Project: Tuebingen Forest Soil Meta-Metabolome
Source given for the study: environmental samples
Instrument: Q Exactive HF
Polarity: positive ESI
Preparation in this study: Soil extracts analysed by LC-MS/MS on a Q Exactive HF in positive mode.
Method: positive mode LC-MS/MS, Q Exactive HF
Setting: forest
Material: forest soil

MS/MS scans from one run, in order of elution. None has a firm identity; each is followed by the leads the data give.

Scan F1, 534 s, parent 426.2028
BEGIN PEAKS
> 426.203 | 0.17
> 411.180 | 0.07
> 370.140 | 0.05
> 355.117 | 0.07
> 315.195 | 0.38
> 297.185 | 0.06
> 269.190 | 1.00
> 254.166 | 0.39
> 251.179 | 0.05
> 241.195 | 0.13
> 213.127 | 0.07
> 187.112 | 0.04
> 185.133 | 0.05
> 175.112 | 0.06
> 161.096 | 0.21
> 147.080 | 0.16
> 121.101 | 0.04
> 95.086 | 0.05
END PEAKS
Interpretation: Low-mass fragments fit 161.096 C11H13O+. Formula candidates: C23H28N3O5+ 0.10.

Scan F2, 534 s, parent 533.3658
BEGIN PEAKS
> 533.367 | 1.00 [precursor]
> 229.158 | 0.15 [C16H21O+]
> 147.117 | 0.06
> 147.080 | 0.07
> 145.101 | 0.05
> 135.117 | 0.06
> 133.101 | 0.06
> 121.101 | 0.09
> 119.086 | 0.07 [C9H11+]
> 109.101 | 0.08 [C8H13+]
> 107.086 | 0.09 [C8H11+]
> 105.070 | 0.05 [C8H9+]
> 95.086 | 0.10 [C7H11+]
> 93.070 | 0.08 [C7H9+]
> 81.070 | 0.10 [C6H9+]
> 74.097 | 0.29
> 69.070 | 0.05 [C5H9+]
> 57.071 | 0.05 [C4H9+]
END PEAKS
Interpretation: Ion formula C26H54NaO9+; adduct and structure open. Likely class: Organooxygen compounds. This ion alone may not settle the call.

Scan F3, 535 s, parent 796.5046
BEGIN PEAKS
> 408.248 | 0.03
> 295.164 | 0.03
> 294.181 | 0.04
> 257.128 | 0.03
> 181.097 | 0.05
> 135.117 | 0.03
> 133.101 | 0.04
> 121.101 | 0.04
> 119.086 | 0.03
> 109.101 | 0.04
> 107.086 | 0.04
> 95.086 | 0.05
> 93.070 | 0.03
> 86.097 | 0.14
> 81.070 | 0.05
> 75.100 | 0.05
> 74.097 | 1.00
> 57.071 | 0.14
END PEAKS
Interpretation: Low-mass fragments fit 86.097 C5H12N+, 74.097 C4H12N+.

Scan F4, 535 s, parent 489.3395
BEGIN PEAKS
> 489.340 | 1.00 [precursor]
> 276.123 | 0.08
> 191.179 | 0.08 [C14H23+]
> 135.117 | 0.10
> 133.101 | 0.06
> 123.117 | 0.08
> 121.101 | 0.14
> 119.086 | 0.05 [C9H11+]
> 109.101 | 0.16 [C8H13+]
> 107.086 | 0.10 [C8H11+]
> 97.102 | 0.06 [C7H13+]
> 95.086 | 0.25 [C7H11+]
> 93.070 | 0.09 [C7H9+]
> 83.086 | 0.09 [C6H11+]
> 81.070 | 0.21 [C6H9+]
> 74.097 | 0.13
> 69.070 | 0.10 [C5H9+]
> 67.055 | 0.11 [C5H7+]
END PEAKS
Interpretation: C24H50NaO8+; most likely C24H50O8 as [M+Na]+. No structure assigned. Likely class: Organooxygen compounds. This ion alone may not settle the call.

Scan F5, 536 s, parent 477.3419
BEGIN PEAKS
> 159.117 | 0.25
> 145.101 | 0.25
> 145.050 | 0.61 [C6H9O4+]
> 135.117 | 0.26
> 133.101 | 0.38
> 121.101 | 0.38
> 119.086 | 0.33 [C9H11+]
> 109.101 | 0.43 [C8H13+]
> 109.029 | 0.27 [C6H5O2+]
> 107.086 | 0.39 [C8H11+]
> 95.086 | 0.56 [C7H11+]
> 93.070 | 0.36 [C7H9+]
> 85.029 | 0.69 [C4H5O2+]
> 83.086 | 0.26 [C6H11+]
> 81.070 | 0.44 [C6H9+]
> 74.097 | 1.00
> 69.070 | 0.45 [C5H9+]
> 57.071 | 0.35 [C4H9+]
END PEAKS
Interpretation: Ion formula probably C25H49O8+. This ion alone may not settle the call.

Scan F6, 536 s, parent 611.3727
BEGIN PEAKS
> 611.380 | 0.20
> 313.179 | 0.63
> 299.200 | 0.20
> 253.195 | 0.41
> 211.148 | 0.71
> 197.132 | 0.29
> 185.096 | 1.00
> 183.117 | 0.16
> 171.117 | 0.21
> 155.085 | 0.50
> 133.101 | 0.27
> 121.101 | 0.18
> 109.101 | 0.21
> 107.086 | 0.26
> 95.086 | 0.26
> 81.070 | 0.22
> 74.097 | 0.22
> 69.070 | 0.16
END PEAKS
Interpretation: Low-mass fragments fit 155.085 C12H11+, 109.101 C8H13+, 107.086 C8H11+, 95.086 C7H11+, 81.070 C6H9+, 74.097 C4H12N+.

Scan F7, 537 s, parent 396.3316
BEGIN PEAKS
> 239.149 | 0.05 [C10H23O6+ (loss of C10H23N)]
> 185.096 | 0.10
> 177.112 | 0.05 [C8H17O4+]
> 133.086 | 0.34
> 121.101 | 0.03
> 109.101 | 0.04 [C8H13+]
> 107.086 | 0.04
> 95.086 | 0.06 [C7H11+]
> 90.063 | 0.04
> 89.060 | 1.00 [C4H9O2+]
> 85.102 | 0.26 [C6H13+]
> 83.086 | 0.06 [C6H11+]
> 81.070 | 0.05 [C6H9+]
> 73.065 | 0.06 [C4H9O+]
> 71.086 | 0.29 [C5H11+]
> 69.070 | 0.04
> 59.050 | 0.05 [C3H7O+]
> 57.071 | 0.28 [C4H9+]
END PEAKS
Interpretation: Tentatively 2-[2-[2-[2-(2-decoxyethoxy)ethoxy]ethoxy]ethoxy]ethanol, CCCCCCCCCCOCCOCCOCCOCCOCCO or a related isomer (C20H42O6, [M+NH4]+). Likely class: Organooxygen compounds.
Ranked candidates for C20H42O6 [M+NH4]+: 34% 2-[2-[2-[2-(2-decoxyethoxy)ethoxy]ethoxy]ethoxy]ethanol, CCCCCCCCCCOCCOCCOCCOCCOCCO; 66% not listed

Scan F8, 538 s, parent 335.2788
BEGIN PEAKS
> 195.123 | 0.05 [C8H19O5+ (loss of C10H20)]
> 191.179 | 0.04
> 133.086 | 0.20
> 121.101 | 0.03
> 109.101 | 0.04
> 107.086 | 0.03
> 107.071 | 0.05 [C4H11O3+]
> 95.086 | 0.05 [C7H11+]
> 90.064 | 0.05
> 89.060 | 1.00
> 85.102 | 0.30 [C6H13+]
> 83.086 | 0.04 [C6H11+]
> 81.070 | 0.04
> 73.065 | 0.04
> 71.086 | 0.33 [C5H11+]
> 69.070 | 0.03
> 58.066 | 0.09
> 57.071 | 0.32 [C4H9+]
END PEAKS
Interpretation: Tentatively 2-[2-[2-(2-decoxyethoxy)ethoxy]ethoxy]ethanol, CCCCCCCCCCOCCOCCOCCOCCO or a related isomer (C18H38O5, [M+H]+). Likely class: Organooxygen compounds.
Ranked candidates for C18H38O5 [M+H]+: 67% 2-[2-[2-(2-decoxyethoxy)ethoxy]ethoxy]ethanol, CCCCCCCCCCOCCOCCOCCOCCO; 33% not listed

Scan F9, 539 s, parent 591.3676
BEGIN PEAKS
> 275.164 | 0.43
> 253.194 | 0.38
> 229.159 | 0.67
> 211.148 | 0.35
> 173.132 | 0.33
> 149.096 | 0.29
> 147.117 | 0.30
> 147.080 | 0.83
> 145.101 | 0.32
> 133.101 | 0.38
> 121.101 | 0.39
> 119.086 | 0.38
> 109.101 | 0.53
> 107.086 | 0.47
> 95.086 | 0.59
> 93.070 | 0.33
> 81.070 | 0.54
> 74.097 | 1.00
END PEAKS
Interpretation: Low-mass fragments fit 119.086 C9H11+, 109.101 C8H13+, 107.086 C8H11+, 95.086 C7H11+, 93.070 C7H9+, 81.070 C6H9+, 74.097 C4H12N+.

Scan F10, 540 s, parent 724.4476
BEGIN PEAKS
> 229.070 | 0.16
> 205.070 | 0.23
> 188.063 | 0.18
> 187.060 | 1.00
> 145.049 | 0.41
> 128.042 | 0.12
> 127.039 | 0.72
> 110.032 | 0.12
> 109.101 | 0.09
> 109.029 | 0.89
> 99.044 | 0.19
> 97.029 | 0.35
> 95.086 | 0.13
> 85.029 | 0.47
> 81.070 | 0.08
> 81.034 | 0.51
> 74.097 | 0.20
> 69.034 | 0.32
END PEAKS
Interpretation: Low-mass fragments fit 145.049 C6H9O4+, 127.039 C6H7O3+, 109.101 C8H13+, 109.029 C6H5O2+, 99.044 C5H7O2+, 97.029 C5H5O2+, 95.086 C7H11+, 85.029 C4H5O2+, 81.070 C6H9+, 81.034 C5H5O+, 74.097 C4H12N+.

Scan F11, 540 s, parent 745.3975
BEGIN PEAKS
> 745.397 | 1.00 [precursor]
> 685.378 | 0.02
> 501.330 | 0.02
> 500.327 | 0.14
> 499.324 | 0.45 [C25H48NaO8+]
> 492.140 | 0.02
> 491.137 | 0.12 [C18H28NaO14+]
> 431.116 | 0.02 [C16H24NaO12+]
> 287.073 | 0.02
> 269.063 | 0.05 [C10H14NaO7+]
> 246.066 | 0.02
> 245.063 | 0.13 [C8H14NaO7+]
> 227.052 | 0.01
> 217.226 | 0.01
> 167.031 | 0.01
> 95.086 | 0.01
> 82.930 | 0.02
> 74.097 | 0.03
END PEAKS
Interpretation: C35H62NaO15+; most likely C35H62O15 as [M+Na]+. No structure assigned. This scan alone may not settle the call.

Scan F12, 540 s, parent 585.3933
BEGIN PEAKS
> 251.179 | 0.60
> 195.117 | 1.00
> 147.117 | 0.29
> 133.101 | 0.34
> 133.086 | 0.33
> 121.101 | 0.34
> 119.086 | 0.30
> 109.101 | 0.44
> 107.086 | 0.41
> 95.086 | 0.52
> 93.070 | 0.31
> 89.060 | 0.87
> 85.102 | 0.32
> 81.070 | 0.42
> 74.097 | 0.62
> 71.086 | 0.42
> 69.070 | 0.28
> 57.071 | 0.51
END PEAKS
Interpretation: Low-mass fragments fit 119.086 C9H11+, 109.101 C8H13+, 107.086 C8H11+, 95.086 C7H11+, 93.070 C7H9+, 89.060 C4H9O2+, 85.102 C6H13+, 81.070 C6H9+, 74.097 C4H12N+. Possible markers: 89.060 (polyethylene glycol unit).

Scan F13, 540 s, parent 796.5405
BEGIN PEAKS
> 277.216 | 0.07 [C18H29O2+]
> 233.190 | 0.07 [C16H25O+]
> 177.112 | 0.03
> 149.096 | 0.03
> 147.080 | 0.04
> 133.086 | 0.15
> 127.039 | 0.03
> 121.065 | 0.06 [C8H9O+]
> 109.029 | 0.03
> 95.086 | 0.03
> 93.070 | 0.03
> 89.060 | 0.36 [C4H9O2+]
> 87.045 | 0.09 [C4H7O2+]
> 86.097 | 0.03
> 81.070 | 0.03
> 75.100 | 0.04
> 74.097 | 1.00
> 57.071 | 0.35 [C4H9+]
END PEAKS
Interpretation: Ion formula probably C40H78NO14+.

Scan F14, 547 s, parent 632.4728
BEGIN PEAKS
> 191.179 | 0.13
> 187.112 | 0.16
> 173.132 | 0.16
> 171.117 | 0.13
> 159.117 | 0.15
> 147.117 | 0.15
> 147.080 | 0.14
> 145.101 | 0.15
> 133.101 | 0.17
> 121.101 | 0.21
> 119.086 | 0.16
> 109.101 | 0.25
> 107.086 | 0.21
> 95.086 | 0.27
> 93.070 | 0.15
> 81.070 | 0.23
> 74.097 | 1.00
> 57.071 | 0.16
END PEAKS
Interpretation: Formula candidates: C34H66NO9+ 0.75. Under C34H66NO9+: fragments: 191.179 C14H23+, 187.112 C13H15O+, 119.086 C9H11+, 109.101 C8H13+, 107.086 C8H11+, 95.086 C7H11+, 93.070 C7H9+, 81.070 C6H9+, 57.071 C4H9+.

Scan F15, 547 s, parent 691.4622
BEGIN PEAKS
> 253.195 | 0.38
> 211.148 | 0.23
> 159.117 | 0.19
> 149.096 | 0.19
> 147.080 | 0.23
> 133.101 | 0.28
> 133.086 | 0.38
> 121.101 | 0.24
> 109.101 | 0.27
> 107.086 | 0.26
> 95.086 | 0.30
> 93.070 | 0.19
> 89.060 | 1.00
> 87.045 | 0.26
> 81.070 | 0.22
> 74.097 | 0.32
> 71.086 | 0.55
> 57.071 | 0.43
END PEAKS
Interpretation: Low-mass fragments fit 109.101 C8H13+, 107.086 C8H11+, 95.086 C7H11+, 93.070 C7H9+, 89.060 C4H9O2+, 87.045 C4H7O2+, 81.070 C6H9+, 74.097 C4H12N+. Possible markers: 89.060 (polyethylene glycol unit).

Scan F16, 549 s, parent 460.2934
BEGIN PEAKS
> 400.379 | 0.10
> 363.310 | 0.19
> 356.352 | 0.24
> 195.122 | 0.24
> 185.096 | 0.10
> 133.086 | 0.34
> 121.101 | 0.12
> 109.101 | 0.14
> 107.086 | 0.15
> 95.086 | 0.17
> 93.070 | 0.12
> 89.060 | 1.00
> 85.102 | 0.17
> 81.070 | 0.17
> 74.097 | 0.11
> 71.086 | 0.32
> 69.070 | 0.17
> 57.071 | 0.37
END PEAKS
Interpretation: Low-mass fragments fit 109.101 C8H13+, 107.086 C8H11+, 95.086 C7H11+, 93.070 C7H9+, 89.060 C4H9O2+, 85.102 C6H13+, 81.070 C6H9+, 74.097 C4H12N+, 71.086 C5H11+. Possible markers: 89.060 (polyethylene glycol unit).

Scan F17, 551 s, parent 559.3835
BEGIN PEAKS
> 277.216 | 0.14 [C18H29O2+]
> 233.190 | 0.20 [C16H25O+]
> 165.091 | 0.11 [C10H13O2+]
> 149.096 | 0.08
> 147.080 | 0.13
> 133.086 | 0.34
> 121.101 | 0.09
> 121.065 | 0.27 [C8H9O+]
> 109.102 | 0.08 [C8H13+]
> 107.086 | 0.09 [C8H11+]
> 95.086 | 0.10 [C7H11+]
> 93.070 | 0.10 [C7H9+]
> 89.060 | 1.00 [C4H9O2+]
> 87.044 | 0.15 [C4H7O2+]
> 81.070 | 0.08 [C6H9+]
> 74.097 | 0.29
> 71.086 | 0.58 [C5H11+]
> 57.071 | 0.42 [C4H9+]
END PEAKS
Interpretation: [M+H]+ of C30H54O9; best candidate, uncertain: Anapoe-X-114, CC(C)(C)CC(C)(C)c1ccc(OCCOCCOCCOCCOCCOCCOCCOCCO)cc1. Likely class: Benzene and substituted derivatives.
Ranked candidates for C30H54O9 [M+H]+: 65% Anapoe-X-114, CC(C)(C)CC(C)(C)c1ccc(OCCOCCOCCOCCOCCOCCOCCOCCO)cc1; 35% not listed

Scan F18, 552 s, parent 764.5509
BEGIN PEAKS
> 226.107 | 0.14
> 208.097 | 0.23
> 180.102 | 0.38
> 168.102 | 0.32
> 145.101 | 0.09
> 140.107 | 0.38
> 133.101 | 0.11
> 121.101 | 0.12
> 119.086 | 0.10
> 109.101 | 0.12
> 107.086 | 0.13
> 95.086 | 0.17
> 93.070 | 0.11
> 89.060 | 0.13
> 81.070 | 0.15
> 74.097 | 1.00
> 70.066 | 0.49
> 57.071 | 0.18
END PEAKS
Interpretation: Low-mass fragments fit 140.107 C8H14NO+, 119.086 C9H11+, 109.101 C8H13+, 107.086 C8H11+, 95.086 C7H11+, 93.070 C7H9+, 89.060 C4H9O2+, 81.070 C6H9+, 74.097 C4H12N+.

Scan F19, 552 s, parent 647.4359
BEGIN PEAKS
> 277.216 | 0.13 [C18H29O2+]
> 253.195 | 0.12 [C19H25+]
> 233.190 | 0.17 [C16H25O+]
> 211.148 | 0.18 [C16H19+]
> 165.091 | 0.09 [C10H13O2+]
> 155.085 | 0.14 [C12H11+]
> 149.096 | 0.10
> 147.080 | 0.16
> 133.086 | 0.37
> 121.065 | 0.23 [C8H9O+]
> 109.101 | 0.09 [C8H13+]
> 95.086 | 0.11 [C7H11+]
> 89.060 | 1.00 [C4H9O2+]
> 87.045 | 0.22 [C4H7O2+]
> 81.070 | 0.10 [C6H9+]
> 74.097 | 0.16
> 71.086 | 0.46 [C5H11+]
> 57.071 | 0.40 [C4H9+]
END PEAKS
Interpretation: Ion formula probably C34H63O11+. This ion alone may not settle the call.

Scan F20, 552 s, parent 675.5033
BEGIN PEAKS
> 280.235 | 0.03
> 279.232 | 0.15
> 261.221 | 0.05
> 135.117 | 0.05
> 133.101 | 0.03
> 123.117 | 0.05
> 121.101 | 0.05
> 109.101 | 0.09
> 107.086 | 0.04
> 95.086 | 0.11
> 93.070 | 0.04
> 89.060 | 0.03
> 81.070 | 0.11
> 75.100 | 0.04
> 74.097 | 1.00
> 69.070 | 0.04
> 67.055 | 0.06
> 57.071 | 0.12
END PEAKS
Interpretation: Low-mass fragments fit 109.101 C8H13+, 95.086 C7H11+, 81.070 C6H9+, 74.097 C4H12N+.

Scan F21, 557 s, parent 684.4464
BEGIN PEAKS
> 317.211 | 0.43 [C20H29O3+]
> 299.200 | 0.28 [C20H27O2+]
> 297.184 | 0.15 [C20H25O2+]
> 271.205 | 0.16
> 253.195 | 0.52 [C19H25+]
> 252.182 | 0.24
> 251.179 | 1.00 [C19H23+]
> 211.148 | 0.31 [C16H19+]
> 196.120 | 0.14
> 195.117 | 0.68 [C15H15+]
> 155.085 | 0.25 [C12H11+]
> 133.101 | 0.17
> 123.117 | 0.19
> 109.101 | 0.14 [C8H13+]
> 107.086 | 0.16 [C8H11+]
> 95.086 | 0.16 [C7H11+]
> 81.070 | 0.16 [C6H9+]
> 74.097 | 0.16
END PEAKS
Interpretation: Ion formula probably C40H62NO8+.

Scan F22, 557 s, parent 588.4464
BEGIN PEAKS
> 253.194 | 0.10 [C19H25+]
> 211.148 | 0.10 [C16H19+]
> 187.112 | 0.15 [C13H15O+]
> 171.117 | 0.09
> 155.085 | 0.08 [C12H11+]
> 147.080 | 0.08
> 133.101 | 0.08
> 121.101 | 0.08
> 109.101 | 0.11 [C8H13+]
> 107.086 | 0.09 [C8H11+]
> 103.039 | 0.09 [C4H7O3+]
> 95.086 | 0.12 [C7H11+]
> 93.070 | 0.07 [C7H9+]
> 89.060 | 0.10
> 81.070 | 0.10 [C6H9+]
> 74.097 | 1.00
> 71.086 | 0.08 [C5H11+]
> 57.071 | 0.18 [C4H9+]
END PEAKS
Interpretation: Ion formula probably C32H62NO8+. This spectrum alone may not be enough to confirm it.

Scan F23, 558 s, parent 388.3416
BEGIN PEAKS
> 388.342 | 0.20 [precursor]
> 284.266 | 0.12
> 283.263 | 0.57 [C18H35O2+ (loss of C4H11NO2)]
> 150.113 | 0.04 [C6H16NO3+]
> 133.105 | 0.07
> 132.102 | 1.00 [C6H14NO2+]
> 121.101 | 0.05
> 114.091 | 0.13 [C6H12NO+]
> 109.101 | 0.06 [C8H13+]
> 107.086 | 0.06 [C8H11+]
> 95.086 | 0.08 [C7H11+]
> 88.076 | 0.12 [C4H10NO+]
> 83.086 | 0.04 [C6H11+]
> 81.070 | 0.06 [C6H9+]
> 71.086 | 0.04 [C5H11+]
> 70.066 | 0.13 [C4H8N+]
> 69.070 | 0.08 [C5H9+]
> 57.071 | 0.06 [C4H9+]
END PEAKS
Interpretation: Tentatively 2-[bis(2-hydroxyethyl)amino]ethyl hexadecanoate, CCCCCCCCCCCCCCCC(=O)OCCN(CCO)CCO or a related isomer (C22H45NO4, [M+H]+). Likely class: Fatty Acyls.
Ranked candidates for C22H45NO4 [M+H]+: 67% 2-[bis(2-hydroxyethyl)amino]ethyl hexadecanoate, CCCCCCCCCCCCCCCC(=O)OCCN(CCO)CCO; 33% not listed

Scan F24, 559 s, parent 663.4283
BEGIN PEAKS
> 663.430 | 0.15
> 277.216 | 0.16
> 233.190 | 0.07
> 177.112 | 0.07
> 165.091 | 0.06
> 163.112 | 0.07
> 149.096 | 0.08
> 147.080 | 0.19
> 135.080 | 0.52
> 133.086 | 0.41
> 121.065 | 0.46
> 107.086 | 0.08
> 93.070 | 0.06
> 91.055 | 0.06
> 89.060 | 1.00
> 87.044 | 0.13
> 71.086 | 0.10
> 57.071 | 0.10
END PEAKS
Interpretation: Low-mass fragments fit 163.112 C11H15O+, 135.080 C9H11O+, 121.065 C8H9O+, 107.086 C8H11+, 93.070 C7H9+, 91.055 C7H7+, 89.060 C4H9O2+, 87.044 C4H7O2+, 71.086 C5H11+. Possible markers: 89.060 (polyethylene glycol unit).

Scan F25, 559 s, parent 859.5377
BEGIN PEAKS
> 859.538 | 1.00 [precursor]
> 774.431 | 0.03
> 773.428 | 0.05 [C37H66NaO15+ (loss of C6H14)]
> 287.145 | 0.02
> 243.119 | 0.03
> 199.094 | 0.03 [C8H16NaO4+]
> 155.068 | 0.03 [C6H12NaO3+]
> 150.091 | 0.02
> 145.101 | 0.02
> 133.101 | 0.03
> 121.101 | 0.03
> 119.086 | 0.02 [C9H11+]
> 109.101 | 0.03 [C8H13+]
> 107.086 | 0.03 [C8H11+]
> 95.086 | 0.04 [C7H11+]
> 93.070 | 0.03 [C7H9+]
> 81.070 | 0.03 [C6H9+]
> 74.097 | 0.04
END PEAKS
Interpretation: Tentatively CCCCCCCCCc1ccc(OCCOCCOCCOCCOCCOCCOCCOCCOCCOCCOCCOCCOCCOCCO)cc1 or a related isomer (C43H80O15, [M+Na]+). This ion alone may not settle the call.
